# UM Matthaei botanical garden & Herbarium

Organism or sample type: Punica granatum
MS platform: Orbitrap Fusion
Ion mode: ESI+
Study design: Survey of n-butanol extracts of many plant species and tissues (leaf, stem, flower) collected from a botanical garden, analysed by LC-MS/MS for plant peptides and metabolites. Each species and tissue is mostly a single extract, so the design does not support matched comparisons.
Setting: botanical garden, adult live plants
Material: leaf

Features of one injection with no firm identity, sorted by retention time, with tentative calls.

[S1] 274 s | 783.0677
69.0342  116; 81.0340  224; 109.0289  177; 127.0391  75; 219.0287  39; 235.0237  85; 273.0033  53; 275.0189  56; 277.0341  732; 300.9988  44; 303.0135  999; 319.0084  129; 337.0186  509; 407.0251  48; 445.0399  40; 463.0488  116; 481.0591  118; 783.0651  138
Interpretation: Ion C34H23O22+, likely [M+H]+ of C34H22O22; structure open. Confidence 0.72.

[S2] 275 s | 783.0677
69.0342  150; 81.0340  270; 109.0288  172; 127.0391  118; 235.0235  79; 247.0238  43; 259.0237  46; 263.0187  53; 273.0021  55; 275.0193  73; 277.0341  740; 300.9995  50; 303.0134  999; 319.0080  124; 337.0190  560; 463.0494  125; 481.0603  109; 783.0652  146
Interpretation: Ion C34H23O22+, likely [M+H]+ of C34H22O22; structure open. Likely class: Tannins. Confidence 0.72.

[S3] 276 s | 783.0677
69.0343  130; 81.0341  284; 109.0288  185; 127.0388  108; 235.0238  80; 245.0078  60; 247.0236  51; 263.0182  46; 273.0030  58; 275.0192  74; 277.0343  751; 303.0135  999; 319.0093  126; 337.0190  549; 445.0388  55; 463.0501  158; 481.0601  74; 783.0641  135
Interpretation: Ion C34H23O22+, likely [M+H]+ of C34H22O22; structure open. Likely class: Tannins. Confidence 0.72.

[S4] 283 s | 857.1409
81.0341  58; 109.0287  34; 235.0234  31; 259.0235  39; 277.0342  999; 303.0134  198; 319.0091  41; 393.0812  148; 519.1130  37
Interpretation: Ion C38H33O23+, likely [M+H]+ of C38H32O23; structure open. Confidence 0.75.

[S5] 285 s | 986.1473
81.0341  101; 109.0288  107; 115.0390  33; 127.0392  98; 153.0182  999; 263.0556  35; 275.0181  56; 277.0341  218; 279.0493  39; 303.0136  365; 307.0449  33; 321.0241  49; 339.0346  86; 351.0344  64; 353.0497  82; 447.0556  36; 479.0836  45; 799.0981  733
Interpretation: Ion C42H36NO27+, likely [M+NH4]+ of C42H32O27; structure open. Likely class: Tannins. Confidence 0.77.

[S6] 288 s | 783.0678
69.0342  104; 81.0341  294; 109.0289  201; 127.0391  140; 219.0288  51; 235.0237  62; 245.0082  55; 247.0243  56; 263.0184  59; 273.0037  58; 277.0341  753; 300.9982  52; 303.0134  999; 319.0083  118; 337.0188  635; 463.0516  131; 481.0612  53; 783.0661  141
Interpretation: Fragments: 337.0188 C14H9O10+, 277.0341 C13H9O7+, 81.0341 C5H5O+. Ion C34H23O22+, likely [M+H]+ of C34H22O22; structure open. Likely class: Tannins. Confidence 0.72.

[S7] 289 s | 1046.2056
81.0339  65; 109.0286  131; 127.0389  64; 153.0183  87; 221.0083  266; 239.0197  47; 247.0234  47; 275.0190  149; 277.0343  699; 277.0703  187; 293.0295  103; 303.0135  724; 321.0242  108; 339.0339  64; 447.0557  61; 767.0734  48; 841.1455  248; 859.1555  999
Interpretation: Best ion formula, uncertain: C45H44NO28+. This ion alone may not settle the call. Confidence 0.64.

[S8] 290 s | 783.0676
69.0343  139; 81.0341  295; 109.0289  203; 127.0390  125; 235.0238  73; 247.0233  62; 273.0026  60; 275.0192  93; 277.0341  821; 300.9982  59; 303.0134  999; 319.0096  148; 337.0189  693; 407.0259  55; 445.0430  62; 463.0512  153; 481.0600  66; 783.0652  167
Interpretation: Ion C34H23O22+, likely [M+H]+ of C34H22O22; structure open. Likely class: Tannins. Confidence 0.72.

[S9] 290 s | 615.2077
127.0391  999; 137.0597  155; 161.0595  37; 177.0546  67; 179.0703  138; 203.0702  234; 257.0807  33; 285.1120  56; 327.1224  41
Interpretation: Best ion formula, uncertain: C31H35O13+. Confidence 0.51.

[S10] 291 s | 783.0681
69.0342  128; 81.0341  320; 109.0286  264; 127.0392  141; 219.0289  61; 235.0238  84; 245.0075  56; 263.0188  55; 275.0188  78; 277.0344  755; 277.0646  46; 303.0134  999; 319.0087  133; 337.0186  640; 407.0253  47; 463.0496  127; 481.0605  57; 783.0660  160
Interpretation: Fragments: 463.0496 C20H15O13+, 337.0186 C14H9O10+, 277.0344 C13H9O7+, 109.0286 C6H5O2+, 81.0341 C5H5O+, 69.0342 C4H5O+. Ion C34H23O22+, likely [M+H]+ of C34H22O22; structure open. Likely class: Tannins. Confidence 0.72.

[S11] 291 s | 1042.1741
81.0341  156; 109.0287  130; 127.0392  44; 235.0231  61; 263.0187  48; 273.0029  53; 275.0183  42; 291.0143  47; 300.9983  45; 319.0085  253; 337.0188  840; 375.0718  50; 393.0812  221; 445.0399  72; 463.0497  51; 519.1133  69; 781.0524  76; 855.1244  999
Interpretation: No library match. No confident formula. By mass alone: 109.0287 C6H5O2+, 81.0341 C5H5O+.

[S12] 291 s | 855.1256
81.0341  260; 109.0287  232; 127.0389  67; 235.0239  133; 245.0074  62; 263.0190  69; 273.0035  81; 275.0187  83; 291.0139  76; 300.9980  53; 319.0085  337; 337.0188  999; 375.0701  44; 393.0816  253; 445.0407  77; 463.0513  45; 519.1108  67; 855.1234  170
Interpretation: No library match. No confident formula. By mass alone: 109.0287 C6H5O2+, 81.0341 C5H5O+.

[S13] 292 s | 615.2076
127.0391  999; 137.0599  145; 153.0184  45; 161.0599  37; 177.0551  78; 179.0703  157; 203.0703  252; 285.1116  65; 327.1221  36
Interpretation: Main product ions: 203.0703 C12H11O3+, 179.0703 C10H11O3+, 137.0599 C8H9O2+. Best ion formula, uncertain: C31H35O13+. Confidence 0.51.

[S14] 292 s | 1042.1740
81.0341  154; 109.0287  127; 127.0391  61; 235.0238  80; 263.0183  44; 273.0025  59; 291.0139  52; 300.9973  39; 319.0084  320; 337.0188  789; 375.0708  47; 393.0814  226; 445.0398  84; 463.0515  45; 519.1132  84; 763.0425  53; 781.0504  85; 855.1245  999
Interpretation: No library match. No confident formula. By mass alone: 109.0287 C6H5O2+, 81.0341 C5H5O+.

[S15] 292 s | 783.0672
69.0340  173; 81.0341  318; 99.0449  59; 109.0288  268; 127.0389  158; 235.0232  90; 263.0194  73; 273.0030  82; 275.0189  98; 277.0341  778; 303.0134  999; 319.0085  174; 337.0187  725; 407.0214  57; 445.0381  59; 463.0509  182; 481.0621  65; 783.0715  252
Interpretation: Assigned ions: 463.0509 C20H15O13+, 337.0187 C14H9O10+, 277.0341 C13H9O7+, 109.0288 C6H5O2+, 81.0341 C5H5O+, 69.0340 C4H5O+. Ion C34H23O22+, likely [M+H]+ of C34H22O22; structure open. Confidence 0.72.
